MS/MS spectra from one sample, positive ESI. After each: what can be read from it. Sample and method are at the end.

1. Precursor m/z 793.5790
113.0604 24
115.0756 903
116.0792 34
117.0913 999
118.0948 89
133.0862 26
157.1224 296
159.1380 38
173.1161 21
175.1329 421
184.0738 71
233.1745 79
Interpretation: Fragments with one fitting formula: 117.0913 C6H13O2+, 115.0756 C6H11O2+. Retention 32.5 min.

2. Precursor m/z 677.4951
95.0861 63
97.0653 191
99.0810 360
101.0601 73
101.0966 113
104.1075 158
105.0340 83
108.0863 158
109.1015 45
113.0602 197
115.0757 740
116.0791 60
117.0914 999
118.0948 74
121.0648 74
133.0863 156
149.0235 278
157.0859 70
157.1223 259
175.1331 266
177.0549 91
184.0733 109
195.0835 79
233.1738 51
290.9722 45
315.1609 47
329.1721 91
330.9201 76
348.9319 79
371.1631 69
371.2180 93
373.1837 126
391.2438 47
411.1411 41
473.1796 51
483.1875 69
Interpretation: Fragments with one fitting formula: 117.0914 C6H13O2+, 115.0757 C6H11O2+, 113.0602 C6H9O2+, 104.1075 C5H14NO+, 101.0966 C6H13O+, 101.0601 C5H9O2+, 99.0810 C6H11O+, 97.0653 C6H9O+, 95.0861 C7H11+. Retention 32.5 min.

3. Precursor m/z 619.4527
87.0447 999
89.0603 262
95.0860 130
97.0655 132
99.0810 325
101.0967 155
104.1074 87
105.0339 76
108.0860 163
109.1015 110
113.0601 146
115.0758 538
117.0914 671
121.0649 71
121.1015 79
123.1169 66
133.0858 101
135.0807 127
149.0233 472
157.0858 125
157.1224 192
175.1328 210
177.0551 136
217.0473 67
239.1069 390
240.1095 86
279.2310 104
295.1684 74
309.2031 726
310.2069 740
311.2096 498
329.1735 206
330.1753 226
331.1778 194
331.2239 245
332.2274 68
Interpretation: Fragments with one fitting formula: 135.0807 C9H11O+, 123.1169 C9H15+, 121.1015 C9H13+, 121.0649 C8H9O+, 117.0914 C6H13O2+, 115.0758 C6H11O2+, 113.0601 C6H9O2+, 109.1015 C8H13+, 104.1074 C5H14NO+, 101.0967 C6H13O+, 99.0810 C6H11O+, 97.0655 C6H9O+, 95.0860 C7H11+, 89.0603 C4H9O2+, 87.0447 C4H7O2+. Retention 32.5 min.

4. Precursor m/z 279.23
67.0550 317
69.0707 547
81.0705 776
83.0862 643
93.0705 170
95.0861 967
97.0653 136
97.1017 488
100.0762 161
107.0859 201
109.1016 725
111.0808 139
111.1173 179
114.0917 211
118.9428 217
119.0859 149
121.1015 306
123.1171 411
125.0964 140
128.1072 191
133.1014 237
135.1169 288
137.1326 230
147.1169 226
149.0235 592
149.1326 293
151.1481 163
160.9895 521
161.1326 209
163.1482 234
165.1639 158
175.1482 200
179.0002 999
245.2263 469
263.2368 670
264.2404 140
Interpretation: Fragments with one fitting formula: 165.1639 C12H21+, 161.1326 C12H17+, 149.1326 C11H17+, 147.1169 C11H15+, 135.1169 C10H15+, 111.1173 C8H15+, 97.1017 C7H13+, 83.0862 C6H11+, 69.0707 C5H9+, 67.0550 C5H7+. Retention 32.5 min.

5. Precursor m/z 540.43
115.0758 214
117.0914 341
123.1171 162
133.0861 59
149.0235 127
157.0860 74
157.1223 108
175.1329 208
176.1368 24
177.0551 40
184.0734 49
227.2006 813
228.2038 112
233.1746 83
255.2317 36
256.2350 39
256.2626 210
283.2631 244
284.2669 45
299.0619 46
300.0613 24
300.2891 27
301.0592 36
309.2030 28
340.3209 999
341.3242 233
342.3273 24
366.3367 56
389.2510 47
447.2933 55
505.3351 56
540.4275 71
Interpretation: Fragments with one fitting formula: 123.1171 C9H15+, 117.0914 C6H13O2+, 115.0758 C6H11O2+. Retention 32.5 min.

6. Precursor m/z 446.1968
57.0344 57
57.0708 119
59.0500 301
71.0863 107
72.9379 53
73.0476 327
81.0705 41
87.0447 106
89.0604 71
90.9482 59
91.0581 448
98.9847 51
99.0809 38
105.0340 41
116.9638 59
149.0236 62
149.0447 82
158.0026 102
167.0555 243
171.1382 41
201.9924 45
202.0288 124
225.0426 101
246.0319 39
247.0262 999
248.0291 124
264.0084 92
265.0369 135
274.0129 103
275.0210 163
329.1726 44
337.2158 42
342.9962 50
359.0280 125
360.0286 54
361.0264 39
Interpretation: Fragments with one fitting formula: 89.0604 C4H9O2+, 87.0447 C4H7O2+, 71.0863 C5H11+, 59.0500 C3H7O+. Retention 32.5 min.

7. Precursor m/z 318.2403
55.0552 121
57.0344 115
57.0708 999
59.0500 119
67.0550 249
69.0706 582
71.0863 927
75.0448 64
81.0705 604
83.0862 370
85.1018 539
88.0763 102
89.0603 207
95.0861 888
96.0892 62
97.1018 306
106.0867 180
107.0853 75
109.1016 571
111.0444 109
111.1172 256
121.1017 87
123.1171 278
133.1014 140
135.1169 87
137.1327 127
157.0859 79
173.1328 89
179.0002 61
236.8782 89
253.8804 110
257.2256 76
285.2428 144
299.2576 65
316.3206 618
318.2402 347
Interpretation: Fragments with one fitting formula: 137.1327 C10H17+, 135.1169 C10H15+, 123.1171 C9H15+, 121.1017 C9H13+, 111.1172 C8H15+, 111.0444 C6H7O2+, 109.1016 C8H13+, 106.0867 C4H12NO2+, 97.1018 C7H13+, 95.0861 C7H11+, 89.0603 C4H9O2+, 88.0763 C4H10NO+, 85.1018 C6H13+, 83.0862 C6H11+, 81.0705 C6H9+, 75.0448 C3H7O2+, 71.0863 C5H11+, 69.0706 C5H9+, 67.0550 C5H7+. Retention 32.5 min.

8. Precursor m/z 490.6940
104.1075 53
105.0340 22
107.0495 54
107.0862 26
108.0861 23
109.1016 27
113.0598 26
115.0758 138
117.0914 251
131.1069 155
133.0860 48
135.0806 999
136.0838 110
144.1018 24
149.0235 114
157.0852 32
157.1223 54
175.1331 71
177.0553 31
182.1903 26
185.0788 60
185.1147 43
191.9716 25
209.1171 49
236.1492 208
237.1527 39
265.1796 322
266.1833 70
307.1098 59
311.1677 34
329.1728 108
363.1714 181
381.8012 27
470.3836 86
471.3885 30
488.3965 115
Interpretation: Fragments with one fitting formula: 131.1069 C7H15O2+, 117.0914 C6H13O2+, 115.0758 C6H11O2+, 107.0495 C7H7O+, 104.1075 C5H14NO+. Retention 32.5 min.

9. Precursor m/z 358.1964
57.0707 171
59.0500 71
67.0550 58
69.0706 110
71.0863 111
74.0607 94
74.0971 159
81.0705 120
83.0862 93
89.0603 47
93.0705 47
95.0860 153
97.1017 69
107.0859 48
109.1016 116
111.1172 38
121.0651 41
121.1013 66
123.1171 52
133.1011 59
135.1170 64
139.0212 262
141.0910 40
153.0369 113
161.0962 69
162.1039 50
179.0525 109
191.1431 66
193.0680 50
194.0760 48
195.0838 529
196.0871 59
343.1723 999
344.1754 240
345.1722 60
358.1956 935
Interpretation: Fragments with one fitting formula: 135.1170 C10H15+, 123.1171 C9H15+, 121.1013 C9H13+, 109.1016 C8H13+, 97.1017 C7H13+, 95.0860 C7H11+, 83.0862 C6H11+, 81.0705 C6H9+, 74.0971 C4H12N+, 74.0607 C3H8NO+, 71.0863 C5H11+, 69.0706 C5H9+, 67.0550 C5H7+, 59.0500 C3H7O+. Retention 32.5 min.

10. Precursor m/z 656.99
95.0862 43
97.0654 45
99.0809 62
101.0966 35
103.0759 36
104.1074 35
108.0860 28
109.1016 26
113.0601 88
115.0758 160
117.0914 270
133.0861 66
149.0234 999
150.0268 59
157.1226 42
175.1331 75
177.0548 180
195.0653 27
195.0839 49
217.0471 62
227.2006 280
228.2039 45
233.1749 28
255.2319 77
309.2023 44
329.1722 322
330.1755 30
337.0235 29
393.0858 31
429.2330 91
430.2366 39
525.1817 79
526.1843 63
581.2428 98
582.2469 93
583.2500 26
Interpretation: Fragments with one fitting formula: 117.0914 C6H13O2+, 115.0758 C6H11O2+, 113.0601 C6H9O2+, 99.0809 C6H11O+. Retention 32.5 min.

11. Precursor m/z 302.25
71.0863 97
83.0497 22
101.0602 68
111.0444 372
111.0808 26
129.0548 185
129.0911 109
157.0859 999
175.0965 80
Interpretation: Fragments with one fitting formula: 101.0602 C5H9O2+, 71.0863 C5H11+. Retention 32.5 min.

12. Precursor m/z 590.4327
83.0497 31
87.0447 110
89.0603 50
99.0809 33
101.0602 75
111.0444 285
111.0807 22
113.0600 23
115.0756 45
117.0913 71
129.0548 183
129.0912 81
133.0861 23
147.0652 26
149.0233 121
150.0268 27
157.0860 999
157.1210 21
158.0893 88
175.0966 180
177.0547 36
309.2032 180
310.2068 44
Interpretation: Fragments with one fitting formula: 129.0912 C7H13O2+, 129.0548 C6H9O3+, 117.0913 C6H13O2+, 111.0444 C6H7O2+, 101.0602 C5H9O2+, 87.0447 C4H7O2+. Retention 32.5 min.

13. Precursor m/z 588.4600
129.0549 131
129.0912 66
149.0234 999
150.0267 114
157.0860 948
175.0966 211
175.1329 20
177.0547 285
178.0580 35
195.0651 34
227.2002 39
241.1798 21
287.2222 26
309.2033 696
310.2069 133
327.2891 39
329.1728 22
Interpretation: Fragments with one fitting formula: 129.0912 C7H13O2+, 129.0549 C6H9O3+. Retention 32.5 min.

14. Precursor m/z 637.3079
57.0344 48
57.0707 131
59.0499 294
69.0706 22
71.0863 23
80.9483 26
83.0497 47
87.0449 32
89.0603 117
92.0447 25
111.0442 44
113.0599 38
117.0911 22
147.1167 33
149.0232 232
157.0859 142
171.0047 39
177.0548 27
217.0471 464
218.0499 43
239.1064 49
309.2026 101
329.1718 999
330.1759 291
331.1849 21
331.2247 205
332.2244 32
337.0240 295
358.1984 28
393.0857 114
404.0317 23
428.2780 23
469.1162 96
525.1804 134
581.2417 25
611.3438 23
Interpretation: Fragments with one fitting formula: 89.0603 C4H9O2+, 59.0499 C3H7O+. Retention 32.5 min.

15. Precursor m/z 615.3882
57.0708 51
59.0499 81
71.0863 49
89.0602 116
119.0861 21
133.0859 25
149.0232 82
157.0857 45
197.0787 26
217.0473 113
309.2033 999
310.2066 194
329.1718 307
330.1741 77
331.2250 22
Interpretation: Fragments with one fitting formula: 89.0602 C4H9O2+, 59.0499 C3H7O+. Retention 32.5 min.

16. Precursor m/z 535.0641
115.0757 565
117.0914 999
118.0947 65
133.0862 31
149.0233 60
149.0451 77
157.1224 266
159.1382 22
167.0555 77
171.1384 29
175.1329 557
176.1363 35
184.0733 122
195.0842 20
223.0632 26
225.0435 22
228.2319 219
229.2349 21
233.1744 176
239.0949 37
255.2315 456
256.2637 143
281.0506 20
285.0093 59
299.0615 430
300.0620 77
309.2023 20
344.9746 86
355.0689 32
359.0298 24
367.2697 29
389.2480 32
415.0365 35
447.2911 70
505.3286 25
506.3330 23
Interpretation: Fragments with one fitting formula: 149.0451 C5H9O5+, 117.0914 C6H13O2+, 115.0757 C6H11O2+. Retention 32.5 min.

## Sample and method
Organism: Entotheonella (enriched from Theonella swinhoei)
Acquired on: Q Exactive
Study: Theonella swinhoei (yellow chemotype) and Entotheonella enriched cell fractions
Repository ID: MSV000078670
